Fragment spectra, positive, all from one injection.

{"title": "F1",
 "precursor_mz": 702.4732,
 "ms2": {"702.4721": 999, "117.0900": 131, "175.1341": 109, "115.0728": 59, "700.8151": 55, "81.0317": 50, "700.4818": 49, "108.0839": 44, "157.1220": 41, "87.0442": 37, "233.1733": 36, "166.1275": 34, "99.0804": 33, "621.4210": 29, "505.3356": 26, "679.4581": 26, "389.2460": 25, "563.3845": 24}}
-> Fragments with one fitting formula: 157.1220 C9H17O2+, 99.0804 C6H11O+, 87.0442 C4H7O2+. No confident formula. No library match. Retention time: 8.9 min.

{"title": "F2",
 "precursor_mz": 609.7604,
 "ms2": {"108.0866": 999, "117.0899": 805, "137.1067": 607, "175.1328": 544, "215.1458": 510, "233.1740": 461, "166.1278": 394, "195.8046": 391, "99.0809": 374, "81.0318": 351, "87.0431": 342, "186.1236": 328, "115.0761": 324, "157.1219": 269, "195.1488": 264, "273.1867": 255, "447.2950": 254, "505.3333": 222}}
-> Fragments with one fitting formula: 157.1219 C9H17O2+, 137.1067 C8H13N2+, 99.0809 C6H11O+. No confident formula. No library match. Retention time: 8.9 min.

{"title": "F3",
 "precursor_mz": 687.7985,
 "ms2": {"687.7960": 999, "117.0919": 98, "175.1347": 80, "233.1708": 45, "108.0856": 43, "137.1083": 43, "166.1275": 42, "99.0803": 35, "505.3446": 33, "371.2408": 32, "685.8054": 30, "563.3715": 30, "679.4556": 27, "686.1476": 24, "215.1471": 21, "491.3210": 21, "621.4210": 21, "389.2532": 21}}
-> Fragments with one fitting formula: 99.0803 C6H11O+. No confident formula. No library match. Retention time: 8.9 min.

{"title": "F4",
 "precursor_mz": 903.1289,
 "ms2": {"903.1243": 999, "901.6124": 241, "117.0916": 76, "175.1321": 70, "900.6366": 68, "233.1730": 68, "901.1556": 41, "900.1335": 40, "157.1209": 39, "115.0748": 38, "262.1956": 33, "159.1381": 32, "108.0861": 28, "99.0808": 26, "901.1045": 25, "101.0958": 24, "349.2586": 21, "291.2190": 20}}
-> Fragments with one fitting formula: 159.1381 C9H19O2+, 101.0958 C6H13O+, 99.0808 C6H11O+. No confident formula. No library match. Retention time: 8.9 min.

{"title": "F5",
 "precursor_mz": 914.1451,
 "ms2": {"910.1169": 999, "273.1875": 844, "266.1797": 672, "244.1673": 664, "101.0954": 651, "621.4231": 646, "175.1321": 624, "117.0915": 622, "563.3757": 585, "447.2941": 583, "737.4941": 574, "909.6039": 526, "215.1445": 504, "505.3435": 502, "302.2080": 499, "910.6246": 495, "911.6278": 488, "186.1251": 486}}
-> Fragments with one fitting formula: 117.0915 C6H13O2+. No confident formula. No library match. Retention time: 8.9 min.

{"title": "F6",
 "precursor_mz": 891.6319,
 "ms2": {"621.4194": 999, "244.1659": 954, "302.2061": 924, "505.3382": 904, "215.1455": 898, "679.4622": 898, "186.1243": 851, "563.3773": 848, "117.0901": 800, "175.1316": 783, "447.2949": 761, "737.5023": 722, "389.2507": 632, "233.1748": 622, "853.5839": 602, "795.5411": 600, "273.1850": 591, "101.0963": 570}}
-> Fragments with one fitting formula: 101.0963 C6H13O+. No confident formula. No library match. Retention time: 9.0 min.

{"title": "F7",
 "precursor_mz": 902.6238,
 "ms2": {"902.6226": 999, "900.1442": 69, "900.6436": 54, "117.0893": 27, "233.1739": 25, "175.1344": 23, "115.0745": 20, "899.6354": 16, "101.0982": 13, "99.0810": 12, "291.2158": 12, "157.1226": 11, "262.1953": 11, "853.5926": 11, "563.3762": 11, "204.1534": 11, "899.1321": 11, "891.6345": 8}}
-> Fragments with one fitting formula: 157.1226 C9H17O2+. No confident formula. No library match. Retention time: 9.0 min.

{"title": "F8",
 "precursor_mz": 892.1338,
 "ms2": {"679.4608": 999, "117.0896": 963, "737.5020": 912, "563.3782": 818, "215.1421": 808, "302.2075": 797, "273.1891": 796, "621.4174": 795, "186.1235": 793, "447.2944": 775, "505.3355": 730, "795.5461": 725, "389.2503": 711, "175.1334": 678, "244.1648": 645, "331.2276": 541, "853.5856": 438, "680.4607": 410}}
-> No confident formula. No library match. Retention time: 9.0 min.

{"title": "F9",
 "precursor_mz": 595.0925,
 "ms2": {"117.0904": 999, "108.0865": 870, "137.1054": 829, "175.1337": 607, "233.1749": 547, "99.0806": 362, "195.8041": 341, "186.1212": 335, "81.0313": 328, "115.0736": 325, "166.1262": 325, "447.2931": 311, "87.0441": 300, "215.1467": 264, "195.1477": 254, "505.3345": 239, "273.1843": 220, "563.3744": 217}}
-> Fragments with one fitting formula: 99.0806 C6H11O+, 87.0441 C4H7O2+. No confident formula. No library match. Retention time: 9.0 min.

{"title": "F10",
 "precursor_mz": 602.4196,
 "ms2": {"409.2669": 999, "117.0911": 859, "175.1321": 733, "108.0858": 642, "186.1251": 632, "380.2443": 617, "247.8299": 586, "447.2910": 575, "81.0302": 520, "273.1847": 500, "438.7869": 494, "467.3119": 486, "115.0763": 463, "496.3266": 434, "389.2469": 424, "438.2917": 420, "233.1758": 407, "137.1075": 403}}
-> Fragments with one fitting formula: 137.1075 C8H13N2+, 117.0911 C6H13O2+. No confident formula. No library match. Retention time: 9.0 min.

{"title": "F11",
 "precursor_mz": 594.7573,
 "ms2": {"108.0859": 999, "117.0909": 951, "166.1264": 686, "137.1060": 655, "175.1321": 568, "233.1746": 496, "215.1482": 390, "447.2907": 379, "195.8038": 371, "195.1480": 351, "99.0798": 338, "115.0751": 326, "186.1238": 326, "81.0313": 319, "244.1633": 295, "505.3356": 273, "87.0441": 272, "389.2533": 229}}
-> Fragments with one fitting formula: 117.0909 C6H13O2+, 115.0751 C6H11O2+, 87.0441 C4H7O2+. No confident formula. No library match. Retention time: 9.0 min.

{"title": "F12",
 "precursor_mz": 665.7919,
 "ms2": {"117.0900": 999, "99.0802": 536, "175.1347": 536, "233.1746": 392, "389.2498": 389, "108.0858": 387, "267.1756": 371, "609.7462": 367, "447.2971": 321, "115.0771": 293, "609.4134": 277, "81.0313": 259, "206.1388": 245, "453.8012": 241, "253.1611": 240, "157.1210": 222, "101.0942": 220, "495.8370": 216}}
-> Fragments with one fitting formula: 99.0802 C6H11O+. No confident formula. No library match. Retention time: 9.0 min.

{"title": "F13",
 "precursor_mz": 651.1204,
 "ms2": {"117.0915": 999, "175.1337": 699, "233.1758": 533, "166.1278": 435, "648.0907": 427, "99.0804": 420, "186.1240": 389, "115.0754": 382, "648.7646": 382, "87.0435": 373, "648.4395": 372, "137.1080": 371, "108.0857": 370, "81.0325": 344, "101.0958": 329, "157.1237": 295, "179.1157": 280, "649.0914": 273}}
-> Fragments with one fitting formula: 117.0915 C6H13O2+, 115.0754 C6H11O2+, 101.0958 C6H13O+, 99.0804 C6H11O+, 87.0435 C4H7O2+. No confident formula. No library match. Retention time: 9.0 min.

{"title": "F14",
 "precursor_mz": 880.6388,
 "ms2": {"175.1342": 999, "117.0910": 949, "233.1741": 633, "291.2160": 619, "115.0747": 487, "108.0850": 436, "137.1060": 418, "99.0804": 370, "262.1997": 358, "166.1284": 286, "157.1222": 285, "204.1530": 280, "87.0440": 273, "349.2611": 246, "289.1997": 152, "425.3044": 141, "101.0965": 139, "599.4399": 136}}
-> Fragments with one fitting formula: 157.1222 C9H17O2+, 117.0910 C6H13O2+, 101.0965 C6H13O+, 99.0804 C6H11O+, 87.0440 C4H7O2+. No confident formula. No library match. Retention time: 9.0 min.

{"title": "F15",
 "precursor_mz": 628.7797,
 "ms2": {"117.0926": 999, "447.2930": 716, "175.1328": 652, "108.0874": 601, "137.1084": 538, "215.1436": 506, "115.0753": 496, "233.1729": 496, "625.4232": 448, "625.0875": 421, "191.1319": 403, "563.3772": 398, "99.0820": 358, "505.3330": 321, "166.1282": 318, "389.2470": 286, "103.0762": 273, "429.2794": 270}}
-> Fragments with one fitting formula: 115.0753 C6H11O2+. No confident formula. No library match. Retention time: 9.0 min.

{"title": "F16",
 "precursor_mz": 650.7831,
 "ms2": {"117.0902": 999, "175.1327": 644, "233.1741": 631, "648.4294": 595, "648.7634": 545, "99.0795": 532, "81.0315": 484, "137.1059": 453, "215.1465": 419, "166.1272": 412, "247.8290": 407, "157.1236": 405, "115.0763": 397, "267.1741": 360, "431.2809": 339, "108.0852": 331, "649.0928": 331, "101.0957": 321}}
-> Fragments with one fitting formula: 101.0957 C6H13O+. No confident formula. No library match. Retention time: 9.0 min.

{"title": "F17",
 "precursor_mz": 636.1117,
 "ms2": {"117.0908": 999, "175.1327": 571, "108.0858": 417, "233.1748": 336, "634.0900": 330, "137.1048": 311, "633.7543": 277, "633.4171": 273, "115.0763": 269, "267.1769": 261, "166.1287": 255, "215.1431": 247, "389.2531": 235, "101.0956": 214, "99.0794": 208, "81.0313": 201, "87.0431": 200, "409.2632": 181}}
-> Fragments with one fitting formula: 117.0908 C6H13O2+, 87.0431 C4H7O2+. No confident formula. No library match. Retention time: 9.0 min.

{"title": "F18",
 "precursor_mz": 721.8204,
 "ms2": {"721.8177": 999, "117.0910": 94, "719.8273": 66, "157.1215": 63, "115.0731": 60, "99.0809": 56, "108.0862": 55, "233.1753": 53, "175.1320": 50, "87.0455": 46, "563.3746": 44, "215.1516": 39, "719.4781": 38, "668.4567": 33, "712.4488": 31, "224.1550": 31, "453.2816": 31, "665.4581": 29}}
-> Fragments with one fitting formula: 117.0910 C6H13O2+, 99.0809 C6H11O+. No confident formula. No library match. Retention time: 9.0 min.

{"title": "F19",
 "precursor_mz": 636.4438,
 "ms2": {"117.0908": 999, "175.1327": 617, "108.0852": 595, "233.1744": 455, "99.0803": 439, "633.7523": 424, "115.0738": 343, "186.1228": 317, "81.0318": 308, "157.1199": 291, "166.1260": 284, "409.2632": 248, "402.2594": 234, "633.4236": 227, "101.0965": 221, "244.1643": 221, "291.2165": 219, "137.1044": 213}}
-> Fragments with one fitting formula: 117.0908 C6H13O2+, 101.0965 C6H13O+, 99.0803 C6H11O+. No confident formula. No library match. Retention time: 9.1 min.

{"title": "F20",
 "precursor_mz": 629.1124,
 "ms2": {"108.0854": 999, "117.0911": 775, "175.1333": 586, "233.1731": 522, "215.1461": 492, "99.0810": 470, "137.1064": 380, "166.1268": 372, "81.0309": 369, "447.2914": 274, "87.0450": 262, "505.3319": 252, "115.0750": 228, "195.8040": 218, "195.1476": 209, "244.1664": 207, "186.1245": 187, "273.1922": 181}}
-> Fragments with one fitting formula: 137.1064 C8H13N2+, 117.0911 C6H13O2+, 115.0750 C6H11O2+. No confident formula. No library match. Retention time: 9.1 min.

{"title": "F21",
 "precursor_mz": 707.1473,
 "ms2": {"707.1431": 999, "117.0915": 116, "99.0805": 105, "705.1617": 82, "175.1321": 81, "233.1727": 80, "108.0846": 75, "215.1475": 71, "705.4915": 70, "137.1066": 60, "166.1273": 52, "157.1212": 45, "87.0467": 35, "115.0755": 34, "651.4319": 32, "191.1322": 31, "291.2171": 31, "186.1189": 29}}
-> Fragments with one fitting formula: 137.1066 C8H13N2+, 115.0755 C6H11O2+, 99.0805 C6H11O+. No confident formula. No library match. Retention time: 9.1 min.

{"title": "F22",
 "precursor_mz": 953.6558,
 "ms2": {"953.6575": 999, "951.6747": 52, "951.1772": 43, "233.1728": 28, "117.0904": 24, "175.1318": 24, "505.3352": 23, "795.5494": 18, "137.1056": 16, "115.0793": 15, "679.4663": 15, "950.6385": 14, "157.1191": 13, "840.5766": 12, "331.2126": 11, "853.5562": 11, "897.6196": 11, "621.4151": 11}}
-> No confident formula. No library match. Retention time: 9.1 min.

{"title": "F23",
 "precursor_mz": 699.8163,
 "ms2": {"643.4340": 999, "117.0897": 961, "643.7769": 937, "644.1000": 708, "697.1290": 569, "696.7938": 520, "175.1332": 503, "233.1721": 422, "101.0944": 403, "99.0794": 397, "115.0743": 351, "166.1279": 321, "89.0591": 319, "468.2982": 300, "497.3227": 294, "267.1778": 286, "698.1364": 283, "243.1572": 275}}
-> Fragments with one fitting formula: 89.0591 C4H9O2+. No confident formula. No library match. Retention time: 9.1 min.

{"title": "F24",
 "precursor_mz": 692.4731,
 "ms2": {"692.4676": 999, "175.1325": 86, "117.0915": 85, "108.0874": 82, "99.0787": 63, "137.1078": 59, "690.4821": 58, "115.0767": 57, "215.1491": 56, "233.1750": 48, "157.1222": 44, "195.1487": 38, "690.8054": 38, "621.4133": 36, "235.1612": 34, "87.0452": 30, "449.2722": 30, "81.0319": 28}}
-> Fragments with one fitting formula: 157.1222 C9H17O2+, 117.0915 C6H13O2+. No confident formula. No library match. Retention time: 9.1 min.

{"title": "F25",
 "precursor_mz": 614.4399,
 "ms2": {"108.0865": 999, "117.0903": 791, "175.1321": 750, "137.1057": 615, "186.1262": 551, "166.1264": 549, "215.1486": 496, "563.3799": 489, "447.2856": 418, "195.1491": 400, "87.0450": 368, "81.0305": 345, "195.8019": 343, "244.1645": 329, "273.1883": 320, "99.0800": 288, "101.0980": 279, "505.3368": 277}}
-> Fragments with one fitting formula: 99.0800 C6H11O+. No confident formula. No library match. Retention time: 9.1 min.
